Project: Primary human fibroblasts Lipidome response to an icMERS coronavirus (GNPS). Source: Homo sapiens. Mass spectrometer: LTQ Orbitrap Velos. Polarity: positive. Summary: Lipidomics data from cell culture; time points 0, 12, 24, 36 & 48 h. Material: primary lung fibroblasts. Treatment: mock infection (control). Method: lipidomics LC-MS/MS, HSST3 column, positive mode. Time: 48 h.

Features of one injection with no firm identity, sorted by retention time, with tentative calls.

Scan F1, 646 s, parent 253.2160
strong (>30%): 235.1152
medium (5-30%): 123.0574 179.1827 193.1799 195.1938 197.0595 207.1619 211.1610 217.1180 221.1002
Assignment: Ion formula C16H29O2+; adduct and structure open. This scan alone may not settle the call. Some main peaks are unassigned, so the spectrum may be mixed.

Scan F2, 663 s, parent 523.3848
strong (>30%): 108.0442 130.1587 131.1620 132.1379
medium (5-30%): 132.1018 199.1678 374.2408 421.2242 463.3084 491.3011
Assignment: Formula candidates: C26H56N2O6P+ 0.11. Fragments with one fitting formula: 132.1379 C7H18NO+, 130.1587 C8H20N+.

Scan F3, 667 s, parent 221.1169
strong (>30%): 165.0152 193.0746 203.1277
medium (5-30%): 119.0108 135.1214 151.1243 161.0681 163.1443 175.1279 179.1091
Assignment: Best ion formula, uncertain: C13H17O3+. This scan alone may not settle the call. Some main peaks are unassigned, so the spectrum may be mixed.

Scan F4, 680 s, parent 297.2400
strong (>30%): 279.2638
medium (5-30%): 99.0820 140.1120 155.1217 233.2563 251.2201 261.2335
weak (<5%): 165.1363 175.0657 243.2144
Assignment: Ion formula C18H33O3+; adduct and structure open. This scan alone may not settle the call. Some main peaks are unassigned, so the spectrum may be mixed.

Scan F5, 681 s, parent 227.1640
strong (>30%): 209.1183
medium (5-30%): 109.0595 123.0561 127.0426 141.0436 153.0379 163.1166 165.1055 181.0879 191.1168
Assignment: Ion formula C13H23O3+; adduct and structure open. This scan alone may not settle the call. Some main peaks are unassigned, so the spectrum may be mixed.

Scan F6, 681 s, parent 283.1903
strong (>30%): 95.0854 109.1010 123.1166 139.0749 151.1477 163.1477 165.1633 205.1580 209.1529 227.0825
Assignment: Likely formula C16H26O4 ([M+H]+, ion C16H27O4+).
Peak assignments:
- 95.0854 C7H11+
- 109.1010 C8H13+
- 123.1166 C9H15+
- 139.0749 C8H11O2+
- 151.1477 C11H19+
- 163.1477 C12H19+
- 165.1633 C12H21+
- 205.1580 C14H21O+
- 209.1529 C13H21O2+

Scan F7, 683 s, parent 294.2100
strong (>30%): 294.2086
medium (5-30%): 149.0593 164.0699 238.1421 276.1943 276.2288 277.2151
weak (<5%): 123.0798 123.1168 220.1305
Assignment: No annotation.

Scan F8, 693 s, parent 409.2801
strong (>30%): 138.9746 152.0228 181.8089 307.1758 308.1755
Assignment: Best ion formula, uncertain: C21H37N4O4+. Another ion of the same compound would help confirm this.

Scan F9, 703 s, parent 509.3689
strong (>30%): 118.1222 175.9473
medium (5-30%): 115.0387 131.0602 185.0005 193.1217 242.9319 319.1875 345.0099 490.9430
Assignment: Fragments with one fitting formula: 118.1222 C6H16NO+, 115.0387 C5H7O3+.

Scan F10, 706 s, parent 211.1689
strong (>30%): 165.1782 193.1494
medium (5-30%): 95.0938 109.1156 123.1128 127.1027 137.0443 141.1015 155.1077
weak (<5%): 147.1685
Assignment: Ion formula C13H23O2+; adduct and structure open. This scan alone may not settle the call. Some main peaks are unassigned, so the spectrum may be mixed.

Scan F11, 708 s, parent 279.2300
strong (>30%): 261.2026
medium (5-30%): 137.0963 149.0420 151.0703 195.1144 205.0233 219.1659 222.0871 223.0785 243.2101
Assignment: Ion formula C18H31O2+; adduct and structure open. This scan alone may not settle the call. Some main peaks are unassigned, so the spectrum may be mixed.

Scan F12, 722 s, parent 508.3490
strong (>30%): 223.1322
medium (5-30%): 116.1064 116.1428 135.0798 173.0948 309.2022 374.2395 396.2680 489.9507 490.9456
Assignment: Fragments with one fitting formula: 116.1428 C7H18N+.

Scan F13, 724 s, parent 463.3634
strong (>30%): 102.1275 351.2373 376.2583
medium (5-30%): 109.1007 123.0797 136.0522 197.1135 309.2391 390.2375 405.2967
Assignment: Fragments with one fitting formula: 109.1007 C8H13+, 102.1275 C6H16N+.

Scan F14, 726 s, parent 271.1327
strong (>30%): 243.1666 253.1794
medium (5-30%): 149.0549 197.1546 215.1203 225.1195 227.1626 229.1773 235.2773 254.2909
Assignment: Ion formula C17H19O3+; adduct and structure open. This scan alone may not settle the call. Some main peaks are unassigned, so the spectrum may be mixed.

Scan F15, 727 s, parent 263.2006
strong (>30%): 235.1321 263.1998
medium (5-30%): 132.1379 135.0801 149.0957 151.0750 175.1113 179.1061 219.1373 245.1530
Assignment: Best ion formula, uncertain: C17H27O2+.
Peak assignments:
- 135.0801 C9H11O+
- 149.0957 C10H13O+
- 151.0750 C9H11O2+
- 175.1113 C12H15O+
- 179.1061 C11H15O2+
- 219.1373 C14H19O2+
- 263.1998 C17H27O2+ precursor

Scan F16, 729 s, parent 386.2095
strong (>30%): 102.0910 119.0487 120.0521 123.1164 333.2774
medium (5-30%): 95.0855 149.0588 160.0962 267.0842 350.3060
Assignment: Fragments with one fitting formula: 123.1164 C9H15+, 95.0855 C7H11+.

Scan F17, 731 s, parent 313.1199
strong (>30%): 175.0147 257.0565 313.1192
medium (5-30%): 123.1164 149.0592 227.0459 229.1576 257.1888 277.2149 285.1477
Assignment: Precursor loses C4H8 to 257.0565. Fragments with one fitting formula: 123.1164 C9H15+.

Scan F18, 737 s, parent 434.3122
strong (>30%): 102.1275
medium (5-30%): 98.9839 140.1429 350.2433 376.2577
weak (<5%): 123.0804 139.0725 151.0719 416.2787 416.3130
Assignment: Fragments with one fitting formula: 140.1429 C9H18N+, 102.1275 C6H16N+.

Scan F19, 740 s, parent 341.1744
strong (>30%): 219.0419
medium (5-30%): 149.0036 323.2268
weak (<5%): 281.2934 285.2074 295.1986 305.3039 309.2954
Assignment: Ion formula C21H25O4+; adduct and structure open. This scan alone may not settle the call. Some main peaks are unassigned, so the spectrum may be mixed.

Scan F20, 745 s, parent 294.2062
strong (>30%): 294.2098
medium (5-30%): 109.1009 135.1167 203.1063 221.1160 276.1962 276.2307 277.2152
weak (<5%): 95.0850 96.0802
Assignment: Precursor loses H2O to 276.1962. Fragments with one fitting formula: 135.1167 C10H15+, 109.1009 C8H13+, 96.0802 C6H10N+, 95.0850 C7H11+.

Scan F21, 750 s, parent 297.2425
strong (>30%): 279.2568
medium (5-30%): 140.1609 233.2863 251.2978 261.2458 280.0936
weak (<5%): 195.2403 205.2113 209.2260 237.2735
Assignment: Ion formula C18H33O3+; adduct and structure open. This scan alone may not settle the call. Some main peaks are unassigned, so the spectrum may be mixed.

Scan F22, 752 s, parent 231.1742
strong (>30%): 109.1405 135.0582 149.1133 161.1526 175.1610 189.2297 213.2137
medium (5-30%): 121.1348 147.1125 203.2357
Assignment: Ion formula C16H23O+; adduct and structure open. This scan alone may not settle the call. Some main peaks are unassigned, so the spectrum may be mixed.

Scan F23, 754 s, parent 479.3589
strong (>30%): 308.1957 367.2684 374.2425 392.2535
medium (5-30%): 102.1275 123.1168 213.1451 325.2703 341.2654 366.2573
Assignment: Fragments with one fitting formula: 123.1168 C9H15+, 102.1275 C6H16N+.

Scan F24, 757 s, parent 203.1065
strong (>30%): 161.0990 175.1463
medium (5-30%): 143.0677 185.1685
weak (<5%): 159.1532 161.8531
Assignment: Ion formula C13H15O2+; adduct and structure open. This scan alone may not settle the call. Some main peaks are unassigned, so the spectrum may be mixed.

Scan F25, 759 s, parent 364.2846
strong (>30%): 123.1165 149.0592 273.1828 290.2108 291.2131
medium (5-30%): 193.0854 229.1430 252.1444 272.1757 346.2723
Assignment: Best ion formula, uncertain: C22H38NO3+. This scan alone may not settle the call.
Peak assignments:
- 123.1165 C9H15+
- 149.0592 C9H9O2+
- 193.0854 C11H13O3+
- 290.2108 C18H28NO2+
- 346.2723 C22H36NO2+

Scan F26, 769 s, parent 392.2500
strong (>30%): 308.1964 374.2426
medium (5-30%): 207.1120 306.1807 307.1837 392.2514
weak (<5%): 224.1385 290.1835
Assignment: Formula candidates: C19H35N3NaO4+ 0.26.

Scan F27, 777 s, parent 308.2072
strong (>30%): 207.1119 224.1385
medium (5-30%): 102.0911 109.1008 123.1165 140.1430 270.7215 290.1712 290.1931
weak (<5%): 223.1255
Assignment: Fragments with one fitting formula: 140.1430 C9H18N+, 123.1165 C9H15+, 109.1008 C8H13+.

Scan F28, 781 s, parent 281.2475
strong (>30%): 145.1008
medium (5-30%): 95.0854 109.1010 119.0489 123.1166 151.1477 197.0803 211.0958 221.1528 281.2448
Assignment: Likely formula C18H32O2 ([M+H]+, ion C18H33O2+).
Peak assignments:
- 95.0854 C7H11+
- 109.1010 C8H13+
- 123.1166 C9H15+
- 145.1008 C11H13+
- 151.1477 C11H19+
- 281.2448 C18H33O2+ precursor

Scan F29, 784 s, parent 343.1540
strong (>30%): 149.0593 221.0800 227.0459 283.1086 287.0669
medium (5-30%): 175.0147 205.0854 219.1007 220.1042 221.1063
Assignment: Probably not a sample metabolite as such: calcium adduct ion, CaC14H27N2O5+.

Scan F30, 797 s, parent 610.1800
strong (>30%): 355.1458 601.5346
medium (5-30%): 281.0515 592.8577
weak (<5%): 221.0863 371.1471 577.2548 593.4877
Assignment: Likely siloxane background ion. This scan alone may not settle the call.

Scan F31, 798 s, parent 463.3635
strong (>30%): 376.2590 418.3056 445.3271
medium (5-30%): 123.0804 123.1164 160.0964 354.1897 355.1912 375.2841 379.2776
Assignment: Formula candidates: C26H47N4O3+ 0.13. Precursor loses C2H7N to 418.3056. Fragments with one fitting formula: 123.1164 C9H15+.

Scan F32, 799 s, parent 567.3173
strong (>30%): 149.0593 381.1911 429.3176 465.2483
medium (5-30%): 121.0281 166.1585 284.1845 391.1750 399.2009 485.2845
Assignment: Fragments with one fitting formula: 166.1585 C11H20N+.

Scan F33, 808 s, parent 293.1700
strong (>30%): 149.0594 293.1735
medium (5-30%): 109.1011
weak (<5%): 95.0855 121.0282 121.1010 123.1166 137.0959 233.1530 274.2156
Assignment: Formula candidates: C12H25N2O6+ 0.44. Fragments with one fitting formula: 123.1166 C9H15+, 121.1010 C9H13+, 109.1011 C8H13+, 95.0855 C7H11+.

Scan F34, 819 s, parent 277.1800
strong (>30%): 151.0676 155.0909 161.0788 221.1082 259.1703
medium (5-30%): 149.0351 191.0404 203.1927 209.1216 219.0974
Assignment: Ion formula C17H25O3+; adduct and structure open. This scan alone may not settle the call. Some main peaks are unassigned, so the spectrum may be mixed.
